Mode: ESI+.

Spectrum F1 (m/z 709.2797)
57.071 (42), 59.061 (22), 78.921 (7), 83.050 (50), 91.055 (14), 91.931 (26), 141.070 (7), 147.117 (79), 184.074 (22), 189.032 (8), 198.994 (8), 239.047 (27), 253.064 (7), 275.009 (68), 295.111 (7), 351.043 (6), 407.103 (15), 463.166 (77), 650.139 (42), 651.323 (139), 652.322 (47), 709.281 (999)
Small ions: 147.117 C11H15+, 141.070 C11H9+, 91.055 C7H7+, 59.061 C2H7N2+, 57.071 C4H9+. Formula: undetermined. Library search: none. It comes off at 314 s.

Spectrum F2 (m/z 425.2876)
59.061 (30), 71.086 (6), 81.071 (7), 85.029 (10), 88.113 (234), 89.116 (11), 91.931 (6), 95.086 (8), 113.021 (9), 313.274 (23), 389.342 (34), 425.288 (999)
Small ions: 88.113 C5H14N+, 59.061 C2H7N2+. Formula: undetermined. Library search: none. It comes off at 315 s.

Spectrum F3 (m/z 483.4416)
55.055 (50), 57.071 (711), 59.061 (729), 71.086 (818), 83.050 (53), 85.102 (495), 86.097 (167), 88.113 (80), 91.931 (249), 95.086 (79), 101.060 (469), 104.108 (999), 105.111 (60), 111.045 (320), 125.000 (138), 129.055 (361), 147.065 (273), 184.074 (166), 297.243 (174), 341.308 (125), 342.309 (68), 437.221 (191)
Small ions: 104.108 C5H14NO+, 95.086 C7H11+, 88.113 C5H14N+, 86.097 C5H12N+, 85.102 C6H13+, 71.086 C5H11+, 59.061 C2H7N2+, 57.071 C4H9+. Formula: undetermined. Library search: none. It comes off at 321 s.

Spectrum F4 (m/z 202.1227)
72.082 (5), 102.092 (8), 145.089 (10), 173.084 (19), 174.092 (444, C11H12NO+ (C2H4 lost)), 175.095 (37), 202.123 (999, precursor)
Tentatively 6-ethoxy-2,4-dimethylquinoline, CCOc1ccc2nc(C)cc(C)c2c1 (C13H15NO, [M+H]+). It comes off at 318 s.
Possible structures for C13H15NO [M+H]+ (probability): 6-ethoxy-2,4-dimethylquinoline, CCOc1ccc2nc(C)cc(C)c2c1: 67%; something else: 33%

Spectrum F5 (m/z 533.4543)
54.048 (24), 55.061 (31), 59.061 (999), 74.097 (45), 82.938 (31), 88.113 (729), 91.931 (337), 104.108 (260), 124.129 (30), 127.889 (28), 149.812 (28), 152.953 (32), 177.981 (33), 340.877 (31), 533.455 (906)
Tentative composition C32H62NaO4+. This ion alone may not settle the call. Some main peaks are unassigned, so the spectrum may be mixed. It comes off at 312 s.

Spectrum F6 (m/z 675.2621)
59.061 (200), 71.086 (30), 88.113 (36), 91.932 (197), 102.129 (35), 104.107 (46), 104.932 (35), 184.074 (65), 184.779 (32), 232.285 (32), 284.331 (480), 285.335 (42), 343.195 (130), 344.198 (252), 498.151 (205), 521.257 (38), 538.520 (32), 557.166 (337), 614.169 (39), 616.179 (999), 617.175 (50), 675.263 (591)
Tentative composition C33H50KO8P2+. This ion alone may not settle the call. It comes off at 319 s.

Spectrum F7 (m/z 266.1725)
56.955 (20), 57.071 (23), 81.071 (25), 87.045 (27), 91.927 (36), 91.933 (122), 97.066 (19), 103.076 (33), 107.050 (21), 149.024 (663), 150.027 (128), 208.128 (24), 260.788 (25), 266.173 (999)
The ion is C13H25NNaO3+. This ion alone may not settle the call. It comes off at 317 s.

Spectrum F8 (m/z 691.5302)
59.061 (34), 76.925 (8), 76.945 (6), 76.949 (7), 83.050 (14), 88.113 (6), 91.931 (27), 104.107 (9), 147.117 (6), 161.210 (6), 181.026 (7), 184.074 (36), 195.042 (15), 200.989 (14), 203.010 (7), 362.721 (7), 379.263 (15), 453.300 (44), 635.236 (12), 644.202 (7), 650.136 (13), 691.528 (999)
Small ions: 104.107 C5H14NO+, 88.113 C5H14N+, 59.061 C2H7N2+. Formula: undetermined. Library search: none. It comes off at 313 s.

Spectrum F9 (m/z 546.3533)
57.071 (23), 60.082 (26), 71.074 (21), 71.086 (26), 85.102 (20), 86.097 (211, C5H12N+), 95.086 (17), 104.108 (999, C5H14NO+), 105.111 (32), 146.982 (235, C2H5NaO4P+), 341.306 (99, C21H41O3+), 342.310 (16), 443.253 (14), 487.281 (455, C23H45NaO7P+ (C3H9N lost)), 488.284 (81), 546.355 (465, precursor)
Ion C26H54NNaO7P+, likely [M+Na]+ of C26H54NO7P; structure open. Likely class: Glycerophospholipids. It comes off at 314 s.

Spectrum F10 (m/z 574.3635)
59.061 (11), 60.082 (48, C3H10N+), 71.074 (23), 81.071 (11), 86.097 (221, C5H12N+), 91.931 (50), 95.086 (26), 104.108 (999, C5H14NO+), 105.111 (30), 125.000 (151), 181.027 (35), 184.074 (183), 258.111 (330), 533.458 (41), 542.338 (213, C27H54KNO5P+ (CH4O lost)), 543.343 (43), 574.364 (140, precursor)
Tentative composition C28H58KNO6P+. It comes off at 316 s.

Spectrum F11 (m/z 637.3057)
55.055 (17, C4H7+), 57.071 (104, C4H9+), 83.050 (200, C5H7O+), 91.055 (28, C7H7+), 147.117 (153, C11H15+), 151.016 (31, C4H8O4P+), 159.081 (27, C11H11O+), 181.027 (12, C5H10O5P+), 213.067 (40, C10H14O3P+), 215.144 (30, C15H19O+), 227.047 (19, C10H12O4P+), 239.048 (28, C11H12O4P+), 271.206 (22, C19H27O+), 287.141 (21, C14H24O4P+), 337.024 (39), 393.087 (55, C15H23O8P2+), 449.150 (252, C19H31O8P2+), 450.152 (23), 525.184 (29, C25H35O8P2+), 581.245 (181, C29H43O8P2+ (C4H8 lost)), 582.247 (30), 637.307 (999, precursor)
Tentative composition C33H51O8P2+. It comes off at 314 s.

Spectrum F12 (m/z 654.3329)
57.071 (117, C4H9+), 83.050 (126, C5H7O+), 91.055 (30), 105.070 (14), 119.086 (18), 147.117 (189, C11H15+), 151.016 (14), 163.016 (16), 251.047 (30), 260.992 (48), 307.112 (15), 337.024 (229), 338.028 (17), 393.087 (175, C15H23O8P2+), 394.091 (17), 413.057 (15), 449.150 (20), 469.120 (22), 525.181 (46, C25H35O8P2+), 581.244 (60, C29H43O8P2+ (C4H11N lost)), 637.307 (999, C33H51O8P2+ (NH3 lost)), 638.310 (257)
Tentatively CC(C)(C)c1ccc(OP2(=O)OCC3(CO2)COP(=O)(Oc2ccc(C(C)(C)C)cc2C(C)(C)C)OC3)c(C(C)(C)C)c1 (C33H50O8P2, [M+NH4]+). It comes off at 315 s.
Possible structures for C33H50O8P2 [M+NH4]+ (probability): CC(C)(C)c1ccc(OP2(=O)OCC3(CO2)COP(=O)(Oc2ccc(C(C)(C)C)cc2C(C)(C)C)OC3)c(C(C)(C)C)c1: 63%; something else: 37%

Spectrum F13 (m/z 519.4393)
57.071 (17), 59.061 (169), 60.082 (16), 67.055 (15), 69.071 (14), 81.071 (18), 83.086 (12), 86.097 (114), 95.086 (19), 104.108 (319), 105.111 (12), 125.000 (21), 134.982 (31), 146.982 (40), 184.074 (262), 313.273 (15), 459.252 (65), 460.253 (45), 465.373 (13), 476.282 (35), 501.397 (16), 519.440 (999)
Small ions: 104.108 C5H14NO+, 95.086 C7H11+, 86.097 C5H12N+, 81.071 C6H9+, 59.061 C2H7N2+, 57.071 C4H9+. Formula: undetermined. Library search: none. It comes off at 317 s.

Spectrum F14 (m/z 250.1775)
67.055 (22, C5H7+), 81.070 (21, C6H9+), 86.097 (94, C5H12N+), 91.930 (101), 95.086 (18, C7H11+), 102.889 (12), 112.944 (12), 118.087 (53, C5H12NO2+), 118.124 (110, C6H16NO+), 132.139 (380, C7H18NO+), 132.905 (32), 133.142 (57), 137.056 (14), 148.028 (15), 149.024 (399), 168.846 (15), 250.178 (999, precursor)
The ion is C13H25NNaO2+. This ion alone may not settle the call. It comes off at 317 s.

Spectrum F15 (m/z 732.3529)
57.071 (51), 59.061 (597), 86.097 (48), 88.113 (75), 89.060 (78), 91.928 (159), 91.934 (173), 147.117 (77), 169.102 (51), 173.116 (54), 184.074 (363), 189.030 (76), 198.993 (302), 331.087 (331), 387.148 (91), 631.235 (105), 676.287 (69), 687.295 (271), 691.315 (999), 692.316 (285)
Mass differences fit C2H7N to 687.295. Small ions: 147.117 C11H15+, 89.060 C4H9O2+, 88.113 C5H14N+, 59.061 C2H7N2+, 57.071 C4H9+. Formula: undetermined. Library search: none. It comes off at 312 s.

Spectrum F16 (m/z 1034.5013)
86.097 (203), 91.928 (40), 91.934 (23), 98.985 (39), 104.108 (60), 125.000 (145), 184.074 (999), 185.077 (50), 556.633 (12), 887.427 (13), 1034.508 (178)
Small ions: 104.108 C5H14NO+, 86.097 C5H12N+. Formula: undetermined. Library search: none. It comes off at 312 s.

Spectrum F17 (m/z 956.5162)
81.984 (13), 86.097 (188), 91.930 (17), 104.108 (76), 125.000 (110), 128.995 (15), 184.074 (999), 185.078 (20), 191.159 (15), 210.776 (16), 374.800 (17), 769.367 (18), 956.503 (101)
Small ions: 104.108 C5H14NO+, 86.097 C5H12N+. Formula: undetermined. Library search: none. It comes off at 310 s.

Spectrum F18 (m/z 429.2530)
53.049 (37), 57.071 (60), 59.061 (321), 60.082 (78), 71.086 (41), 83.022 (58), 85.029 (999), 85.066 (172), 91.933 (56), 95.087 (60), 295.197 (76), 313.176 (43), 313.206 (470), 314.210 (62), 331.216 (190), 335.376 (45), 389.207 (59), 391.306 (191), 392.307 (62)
Small ions: 95.087 C7H11+, 85.029 C4H5O2+, 60.082 C3H10N+, 59.061 C2H7N2+, 57.071 C4H9+. Formula: undetermined. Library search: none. It comes off at 319 s.

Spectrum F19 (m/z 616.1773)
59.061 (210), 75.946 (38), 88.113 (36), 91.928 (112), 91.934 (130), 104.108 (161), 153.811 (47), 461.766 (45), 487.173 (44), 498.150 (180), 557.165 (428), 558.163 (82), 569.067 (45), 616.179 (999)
Small ions: 104.108 C5H14NO+, 88.113 C5H14N+, 59.061 C2H7N2+. Formula: undetermined. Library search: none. It comes off at 319 s.

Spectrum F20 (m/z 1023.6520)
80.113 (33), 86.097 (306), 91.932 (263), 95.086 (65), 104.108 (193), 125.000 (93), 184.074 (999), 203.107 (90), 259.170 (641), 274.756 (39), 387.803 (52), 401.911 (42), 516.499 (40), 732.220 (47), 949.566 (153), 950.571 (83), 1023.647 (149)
Small ions: 104.108 C5H14NO+, 95.086 C7H11+, 86.097 C5H12N+. Formula: undetermined. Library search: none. It comes off at 319 s.

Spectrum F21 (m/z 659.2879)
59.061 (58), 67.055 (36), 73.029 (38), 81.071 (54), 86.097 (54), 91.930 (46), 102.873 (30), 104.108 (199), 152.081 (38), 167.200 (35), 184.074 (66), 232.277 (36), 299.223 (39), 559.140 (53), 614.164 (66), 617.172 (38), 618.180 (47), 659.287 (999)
Small ions: 104.108 C5H14NO+, 86.097 C5H12N+, 81.071 C6H9+, 73.029 C3H5O2+, 67.055 C5H7+, 59.061 C2H7N2+. Formula: undetermined. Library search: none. It comes off at 315 s.

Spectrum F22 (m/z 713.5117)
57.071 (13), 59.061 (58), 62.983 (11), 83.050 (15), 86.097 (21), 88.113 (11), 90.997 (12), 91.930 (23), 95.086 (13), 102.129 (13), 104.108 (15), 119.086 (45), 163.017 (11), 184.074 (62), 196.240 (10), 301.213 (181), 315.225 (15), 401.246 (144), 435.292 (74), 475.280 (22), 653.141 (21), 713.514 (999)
Small ions: 119.086 C9H11+, 104.108 C5H14NO+, 102.129 C6H16N+, 95.086 C7H11+, 88.113 C5H14N+, 86.097 C5H12N+, 59.061 C2H7N2+, 57.071 C4H9+. Formula: undetermined. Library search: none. It comes off at 317 s.

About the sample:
Source: Homo sapiens
Mass spectrometer: Q-Exactive
Preparation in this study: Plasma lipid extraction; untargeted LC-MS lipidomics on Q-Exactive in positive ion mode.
Clinical group: normal control
Material: plasma
Method: positive mode LC-MS, Q-Exactive
Study: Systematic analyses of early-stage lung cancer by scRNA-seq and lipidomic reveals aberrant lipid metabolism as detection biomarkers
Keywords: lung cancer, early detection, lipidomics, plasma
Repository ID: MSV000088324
